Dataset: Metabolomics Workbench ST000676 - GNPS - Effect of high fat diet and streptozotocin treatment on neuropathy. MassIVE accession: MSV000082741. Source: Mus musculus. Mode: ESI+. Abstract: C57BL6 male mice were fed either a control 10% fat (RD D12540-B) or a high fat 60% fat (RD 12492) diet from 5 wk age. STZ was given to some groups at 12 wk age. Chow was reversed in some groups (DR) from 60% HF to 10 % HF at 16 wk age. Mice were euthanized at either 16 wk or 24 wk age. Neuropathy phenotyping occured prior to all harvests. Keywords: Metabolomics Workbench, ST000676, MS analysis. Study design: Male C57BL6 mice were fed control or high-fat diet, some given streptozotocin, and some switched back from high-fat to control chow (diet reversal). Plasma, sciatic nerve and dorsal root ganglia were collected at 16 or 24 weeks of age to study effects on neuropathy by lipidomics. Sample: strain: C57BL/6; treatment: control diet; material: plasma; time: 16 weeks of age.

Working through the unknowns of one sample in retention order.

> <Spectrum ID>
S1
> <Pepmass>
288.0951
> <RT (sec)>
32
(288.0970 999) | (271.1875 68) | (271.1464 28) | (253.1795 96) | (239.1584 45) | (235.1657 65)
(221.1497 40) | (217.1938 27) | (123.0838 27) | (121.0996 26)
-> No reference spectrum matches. No confident formula.

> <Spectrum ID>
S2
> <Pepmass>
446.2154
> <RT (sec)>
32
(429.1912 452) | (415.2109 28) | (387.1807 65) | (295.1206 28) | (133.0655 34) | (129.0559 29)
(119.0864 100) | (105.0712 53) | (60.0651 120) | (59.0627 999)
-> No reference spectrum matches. No confident formula. Losses from the precursor: NH3 to 429.1912. Small ions: 119.0864 C9H11+.

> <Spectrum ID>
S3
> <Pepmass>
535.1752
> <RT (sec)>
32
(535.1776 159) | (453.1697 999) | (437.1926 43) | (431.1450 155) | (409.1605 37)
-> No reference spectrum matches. Formula candidates: C25H31N2O9S+, score 0.11.

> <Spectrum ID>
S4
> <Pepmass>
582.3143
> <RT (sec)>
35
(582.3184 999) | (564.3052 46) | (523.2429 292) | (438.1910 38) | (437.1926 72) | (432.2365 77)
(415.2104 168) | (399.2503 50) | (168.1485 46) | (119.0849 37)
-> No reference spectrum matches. Formula candidates: C30H45N3NaO7+, score 0.17. Losses from the precursor: H2O to 564.3052, C3H9N to 523.2429.

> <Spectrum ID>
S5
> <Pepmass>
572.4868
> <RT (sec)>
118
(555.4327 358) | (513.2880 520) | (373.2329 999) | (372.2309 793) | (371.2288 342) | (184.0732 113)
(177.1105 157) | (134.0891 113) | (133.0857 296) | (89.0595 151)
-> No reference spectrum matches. No confident formula. Small ions: 89.0595 C4H9O2+. Commonly read as 89.0595 (polyethylene glycol unit), though other structures fit.

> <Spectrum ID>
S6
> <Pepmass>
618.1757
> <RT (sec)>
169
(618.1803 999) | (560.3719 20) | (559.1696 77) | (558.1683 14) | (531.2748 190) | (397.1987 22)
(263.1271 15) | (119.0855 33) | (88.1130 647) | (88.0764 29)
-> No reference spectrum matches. No confident formula. Small ions: 119.0855 C9H11+, 88.1130 C5H14N+.

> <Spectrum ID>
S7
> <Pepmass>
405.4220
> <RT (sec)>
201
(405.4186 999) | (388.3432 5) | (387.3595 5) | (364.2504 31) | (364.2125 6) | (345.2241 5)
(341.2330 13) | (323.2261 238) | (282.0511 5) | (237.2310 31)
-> Tentative composition C27H53N2+.

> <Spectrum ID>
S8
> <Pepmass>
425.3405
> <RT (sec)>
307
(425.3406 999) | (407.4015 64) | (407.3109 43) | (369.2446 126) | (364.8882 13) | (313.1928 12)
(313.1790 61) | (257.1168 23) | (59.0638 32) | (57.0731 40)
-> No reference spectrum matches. No confident formula.

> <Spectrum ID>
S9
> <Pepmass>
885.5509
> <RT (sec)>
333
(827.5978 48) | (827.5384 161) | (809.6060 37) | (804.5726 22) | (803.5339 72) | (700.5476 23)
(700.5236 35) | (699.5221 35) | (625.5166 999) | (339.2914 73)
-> Likely formula C47H81O13P ([M+H]+, ion C47H82O13P+). Confidence 0.82.
Annotated peaks: m/z 339.2914 C21H39O3+; m/z 827.5384 C45H80O11P+

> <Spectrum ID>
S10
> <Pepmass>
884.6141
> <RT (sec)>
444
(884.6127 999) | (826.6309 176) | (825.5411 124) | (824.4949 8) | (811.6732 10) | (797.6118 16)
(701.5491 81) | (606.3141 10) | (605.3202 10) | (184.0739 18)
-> Ion formula C50H88NNaO8P+; adduct and structure open. Confidence 0.95.
Annotated peaks: m/z 825.5411 C47H79NaO8P+; m/z 884.6127 precursor

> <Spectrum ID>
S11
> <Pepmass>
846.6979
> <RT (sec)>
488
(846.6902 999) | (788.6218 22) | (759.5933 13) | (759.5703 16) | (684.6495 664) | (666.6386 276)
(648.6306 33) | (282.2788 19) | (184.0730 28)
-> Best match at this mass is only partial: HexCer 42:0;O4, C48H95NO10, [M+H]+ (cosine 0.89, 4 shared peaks). No confident formula. Losses from the precursor: C6H10O5 to 684.6495, C6H12O6 to 666.6386.

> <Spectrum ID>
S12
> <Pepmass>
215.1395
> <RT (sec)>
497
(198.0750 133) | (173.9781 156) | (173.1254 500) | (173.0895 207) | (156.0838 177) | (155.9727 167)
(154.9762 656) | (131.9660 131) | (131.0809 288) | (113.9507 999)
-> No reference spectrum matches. No confident formula. Small ions: 131.0809 C5H11N2O2+.

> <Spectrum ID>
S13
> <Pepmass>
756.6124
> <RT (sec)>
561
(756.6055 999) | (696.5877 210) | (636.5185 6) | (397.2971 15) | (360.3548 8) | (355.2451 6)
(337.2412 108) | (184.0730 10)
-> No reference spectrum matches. Formula candidates: C47H82NO6+, score 0.55. Losses from the precursor: C2H4O2 to 696.5877.

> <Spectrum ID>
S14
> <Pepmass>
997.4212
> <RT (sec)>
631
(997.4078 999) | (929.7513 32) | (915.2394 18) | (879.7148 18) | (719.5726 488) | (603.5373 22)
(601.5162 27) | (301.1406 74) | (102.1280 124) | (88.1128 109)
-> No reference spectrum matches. No confident formula. Small ions: 102.1280 C6H16N+, 88.1128 C5H14N+.

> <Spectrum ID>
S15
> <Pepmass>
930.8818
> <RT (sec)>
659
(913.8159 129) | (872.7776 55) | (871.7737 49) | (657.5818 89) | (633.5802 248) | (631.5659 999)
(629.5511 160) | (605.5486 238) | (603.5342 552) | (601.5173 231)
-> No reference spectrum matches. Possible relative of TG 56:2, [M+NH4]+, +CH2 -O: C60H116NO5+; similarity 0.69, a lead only. No confident formula.

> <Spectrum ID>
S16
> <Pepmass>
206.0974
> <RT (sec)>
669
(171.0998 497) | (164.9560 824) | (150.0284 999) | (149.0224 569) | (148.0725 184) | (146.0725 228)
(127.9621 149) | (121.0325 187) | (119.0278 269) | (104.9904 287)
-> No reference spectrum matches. No confident formula.

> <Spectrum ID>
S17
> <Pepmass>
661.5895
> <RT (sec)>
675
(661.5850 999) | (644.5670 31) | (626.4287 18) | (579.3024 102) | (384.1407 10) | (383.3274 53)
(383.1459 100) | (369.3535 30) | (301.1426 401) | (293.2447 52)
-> Tentative composition C44H78NaO2+.
